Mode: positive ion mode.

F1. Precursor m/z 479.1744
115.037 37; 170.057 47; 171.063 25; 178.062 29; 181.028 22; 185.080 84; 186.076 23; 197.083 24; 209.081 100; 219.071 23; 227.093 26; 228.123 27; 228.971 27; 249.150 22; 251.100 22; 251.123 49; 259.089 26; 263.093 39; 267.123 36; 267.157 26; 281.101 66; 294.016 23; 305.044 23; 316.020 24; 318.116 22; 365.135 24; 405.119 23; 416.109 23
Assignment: The ion is C20H31O13+. This scan alone may not settle the call. Observed at 140 s.

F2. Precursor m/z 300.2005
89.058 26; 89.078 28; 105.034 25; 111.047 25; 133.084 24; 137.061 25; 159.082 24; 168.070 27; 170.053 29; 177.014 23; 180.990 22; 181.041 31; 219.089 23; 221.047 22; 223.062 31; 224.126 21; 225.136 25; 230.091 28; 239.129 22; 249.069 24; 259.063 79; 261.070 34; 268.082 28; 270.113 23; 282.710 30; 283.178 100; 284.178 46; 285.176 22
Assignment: Ion formula probably C12H30NO7+. This scan alone may not settle the call. Some main peaks are unassigned, so the spectrum may be mixed. Observed at 138 s.

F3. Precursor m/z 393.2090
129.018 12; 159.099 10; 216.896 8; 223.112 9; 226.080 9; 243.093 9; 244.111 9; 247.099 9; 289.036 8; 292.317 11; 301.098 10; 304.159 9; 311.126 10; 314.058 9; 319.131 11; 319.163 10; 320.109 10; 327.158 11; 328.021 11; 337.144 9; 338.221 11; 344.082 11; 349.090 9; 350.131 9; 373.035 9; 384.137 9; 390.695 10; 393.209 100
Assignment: Ion formula probably C16H34NaO9+. Another ion of the same compound would help confirm this. Observed at 149 s.

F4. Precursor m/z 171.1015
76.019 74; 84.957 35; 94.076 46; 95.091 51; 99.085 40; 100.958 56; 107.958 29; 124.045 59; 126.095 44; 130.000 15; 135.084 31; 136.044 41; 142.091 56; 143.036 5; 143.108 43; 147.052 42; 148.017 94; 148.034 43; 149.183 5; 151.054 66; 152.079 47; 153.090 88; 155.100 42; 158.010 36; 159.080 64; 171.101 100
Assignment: The ion is C9H15O3+. This scan alone may not settle the call. Some main peaks are unassigned, so the spectrum may be mixed. Observed at 150 s.

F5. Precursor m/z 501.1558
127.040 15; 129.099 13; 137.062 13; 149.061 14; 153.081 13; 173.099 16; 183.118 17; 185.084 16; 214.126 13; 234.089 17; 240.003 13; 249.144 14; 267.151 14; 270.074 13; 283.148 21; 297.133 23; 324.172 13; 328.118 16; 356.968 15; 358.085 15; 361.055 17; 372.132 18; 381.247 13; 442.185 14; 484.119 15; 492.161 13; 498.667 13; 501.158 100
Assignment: Ion formula probably C20H30NaO13+. Another ion of the same compound would help confirm this. Observed at 139 s.
Assigned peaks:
m/z 127.040 C6H7O3+
m/z 149.061 C9H9O2+
m/z 183.118 C14H15+
m/z 249.144 C13H22NaO3+
m/z 501.158 C20H30NaO13+ precursor

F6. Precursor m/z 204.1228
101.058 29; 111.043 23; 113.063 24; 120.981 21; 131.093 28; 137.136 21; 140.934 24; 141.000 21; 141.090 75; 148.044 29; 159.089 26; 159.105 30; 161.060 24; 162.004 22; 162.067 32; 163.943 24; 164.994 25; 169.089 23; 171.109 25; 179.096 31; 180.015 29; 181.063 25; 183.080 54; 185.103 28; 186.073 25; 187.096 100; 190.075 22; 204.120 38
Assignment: Ion formula probably C9H18NO4+. Some main peaks are unassigned, so the spectrum may be mixed. Observed at 153 s.

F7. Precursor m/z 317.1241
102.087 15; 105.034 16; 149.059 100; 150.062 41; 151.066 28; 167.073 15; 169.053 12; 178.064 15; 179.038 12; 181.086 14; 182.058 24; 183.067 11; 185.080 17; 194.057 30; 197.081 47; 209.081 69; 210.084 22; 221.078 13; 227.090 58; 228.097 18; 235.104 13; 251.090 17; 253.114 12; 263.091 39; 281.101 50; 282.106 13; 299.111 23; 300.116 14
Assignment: C14H21O8+; most likely C14H20O8 as [M+H]+. No structure assigned. Observed at 145 s.
Assigned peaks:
m/z 105.034 C7H5O+
m/z 149.059 C9H9O2+
m/z 181.086 C10H13O3+
m/z 183.067 C9H11O4+
m/z 185.080 C9H13O4+
m/z 197.081 C10H13O4+
m/z 209.081 C11H13O4+
m/z 227.090 C11H15O5+ loss of C3H6O3
m/z 251.090 C13H15O5+ loss of CH6O3
m/z 263.091 C14H15O5+ loss of 3 H2O
m/z 281.101 C14H17O6+ loss of 2 H2O
m/z 299.111 C14H19O7+ loss of H2O

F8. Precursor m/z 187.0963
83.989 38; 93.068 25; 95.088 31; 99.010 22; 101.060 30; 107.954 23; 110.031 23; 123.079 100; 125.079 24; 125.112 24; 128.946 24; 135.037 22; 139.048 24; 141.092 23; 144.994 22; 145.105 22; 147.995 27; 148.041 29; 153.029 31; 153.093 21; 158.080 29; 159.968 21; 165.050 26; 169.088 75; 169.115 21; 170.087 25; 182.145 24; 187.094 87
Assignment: Neutral losses: CH2O2 + H2O to 123.079. By mass alone: 141.092 C8H13O2+. Observed at 152 s.

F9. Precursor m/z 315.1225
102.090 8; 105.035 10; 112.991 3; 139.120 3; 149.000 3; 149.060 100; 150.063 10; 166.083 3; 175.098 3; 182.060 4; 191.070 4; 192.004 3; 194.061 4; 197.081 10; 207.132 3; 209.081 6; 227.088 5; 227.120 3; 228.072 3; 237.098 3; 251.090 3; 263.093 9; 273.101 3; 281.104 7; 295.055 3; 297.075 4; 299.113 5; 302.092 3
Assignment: Ion formula probably C18H19O5+. Observed at 142 s.
Chance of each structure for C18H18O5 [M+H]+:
Diethylene glycol dibenzoate, O=C(OCCOCCOC(=O)c1ccccc1)c1ccccc1 (0.21)
not listed (0.79)
Assigned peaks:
m/z 105.035 C7H5O+
m/z 149.060 C9H9O2+
m/z 197.081 C10H13O4+
m/z 209.081 C11H13O4+
m/z 263.093 C14H15O5+ loss of C4H4

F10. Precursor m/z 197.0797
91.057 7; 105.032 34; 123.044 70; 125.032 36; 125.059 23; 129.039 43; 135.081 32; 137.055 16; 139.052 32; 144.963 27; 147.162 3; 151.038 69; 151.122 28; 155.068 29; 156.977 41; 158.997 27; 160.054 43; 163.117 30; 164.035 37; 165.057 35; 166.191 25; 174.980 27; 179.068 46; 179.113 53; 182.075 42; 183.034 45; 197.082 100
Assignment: The ion is C10H13O4+. This scan alone may not settle the call. Some main peaks are unassigned, so the spectrum may be mixed. Observed at 140 s.

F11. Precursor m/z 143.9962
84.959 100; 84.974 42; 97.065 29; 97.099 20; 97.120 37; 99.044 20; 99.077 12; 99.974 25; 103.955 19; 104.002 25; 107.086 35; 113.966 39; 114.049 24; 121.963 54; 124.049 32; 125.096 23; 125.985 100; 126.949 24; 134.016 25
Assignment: Neutral losses: H2O to 125.985. Observed at 149 s.

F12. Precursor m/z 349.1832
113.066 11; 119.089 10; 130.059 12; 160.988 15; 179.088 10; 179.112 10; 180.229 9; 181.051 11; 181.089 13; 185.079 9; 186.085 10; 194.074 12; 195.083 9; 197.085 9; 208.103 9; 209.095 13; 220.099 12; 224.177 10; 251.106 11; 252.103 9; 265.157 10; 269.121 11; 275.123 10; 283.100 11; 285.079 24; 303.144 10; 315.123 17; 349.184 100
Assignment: Ion formula probably C14H30NaO8+. Another ion of the same compound would help confirm this. Observed at 149 s.

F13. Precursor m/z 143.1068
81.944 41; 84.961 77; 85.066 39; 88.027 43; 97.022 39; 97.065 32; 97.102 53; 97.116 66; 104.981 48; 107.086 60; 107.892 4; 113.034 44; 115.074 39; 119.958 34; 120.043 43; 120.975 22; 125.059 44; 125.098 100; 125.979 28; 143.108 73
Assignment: The ion is C8H15O2+. Observed at 136 s.

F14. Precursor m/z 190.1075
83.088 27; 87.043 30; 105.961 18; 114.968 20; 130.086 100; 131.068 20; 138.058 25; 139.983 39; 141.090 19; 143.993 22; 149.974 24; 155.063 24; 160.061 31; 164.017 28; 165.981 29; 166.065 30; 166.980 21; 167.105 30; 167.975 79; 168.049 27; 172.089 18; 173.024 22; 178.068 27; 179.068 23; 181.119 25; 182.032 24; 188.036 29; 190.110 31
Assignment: Ion formula probably C8H16NO4+. Some main peaks are unassigned, so the spectrum may be mixed. Observed at 144 s.

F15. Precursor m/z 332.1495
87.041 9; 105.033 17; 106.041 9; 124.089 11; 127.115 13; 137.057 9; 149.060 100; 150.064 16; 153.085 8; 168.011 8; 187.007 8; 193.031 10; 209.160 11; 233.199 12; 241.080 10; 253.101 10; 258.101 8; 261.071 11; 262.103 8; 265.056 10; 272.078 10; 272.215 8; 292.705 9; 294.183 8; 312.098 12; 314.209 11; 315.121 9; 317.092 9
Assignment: Ion formula probably C18H22NO5+. Observed at 149 s.
Assigned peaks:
m/z 105.033 C7H5O+
m/z 149.060 C9H9O2+
m/z 315.121 C18H19O5+ loss of NH3

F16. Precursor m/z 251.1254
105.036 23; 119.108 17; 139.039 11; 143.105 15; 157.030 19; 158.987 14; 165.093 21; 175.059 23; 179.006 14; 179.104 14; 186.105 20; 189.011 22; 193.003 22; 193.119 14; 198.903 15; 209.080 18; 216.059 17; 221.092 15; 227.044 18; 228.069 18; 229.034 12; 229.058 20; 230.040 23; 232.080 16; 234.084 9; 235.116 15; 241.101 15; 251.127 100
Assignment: Ion formula probably C12H20NaO4+. Another ion of the same compound would help confirm this. Some main peaks are unassigned, so the spectrum may be mixed. Observed at 135 s.

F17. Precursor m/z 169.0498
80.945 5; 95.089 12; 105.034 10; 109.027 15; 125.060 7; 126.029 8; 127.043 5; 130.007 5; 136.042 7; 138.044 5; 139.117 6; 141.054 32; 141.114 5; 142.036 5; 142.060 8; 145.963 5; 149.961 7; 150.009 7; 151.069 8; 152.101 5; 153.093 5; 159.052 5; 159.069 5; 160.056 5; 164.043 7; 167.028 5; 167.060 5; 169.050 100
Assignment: Ion formula probably C8H9O4+. Observed at 133 s.

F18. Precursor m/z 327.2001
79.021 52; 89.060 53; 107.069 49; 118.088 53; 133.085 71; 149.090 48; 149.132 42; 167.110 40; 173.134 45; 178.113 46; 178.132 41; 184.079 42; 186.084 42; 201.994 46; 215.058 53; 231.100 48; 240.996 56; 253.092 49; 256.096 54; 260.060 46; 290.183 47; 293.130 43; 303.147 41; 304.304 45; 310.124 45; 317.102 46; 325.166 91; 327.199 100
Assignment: Ion formula probably C14H31O8+. This scan alone may not settle the call. Some main peaks are unassigned, so the spectrum may be mixed. Observed at 145 s.

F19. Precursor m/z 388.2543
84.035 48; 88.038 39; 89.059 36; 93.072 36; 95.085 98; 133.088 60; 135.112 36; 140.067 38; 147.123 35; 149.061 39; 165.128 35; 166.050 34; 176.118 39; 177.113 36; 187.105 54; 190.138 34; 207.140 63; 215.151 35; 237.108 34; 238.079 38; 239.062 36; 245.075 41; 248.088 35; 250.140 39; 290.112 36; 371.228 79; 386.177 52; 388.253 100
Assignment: The ion is C16H38NO9+. This scan alone may not settle the call. Some main peaks are unassigned, so the spectrum may be mixed. Observed at 151 s.

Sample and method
Species: Homo sapiens
MS platform: maXis (Bruker Daltonics maXis series)
Preparation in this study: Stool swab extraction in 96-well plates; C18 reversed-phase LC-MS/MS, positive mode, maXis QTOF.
Material: human stool
Dataset: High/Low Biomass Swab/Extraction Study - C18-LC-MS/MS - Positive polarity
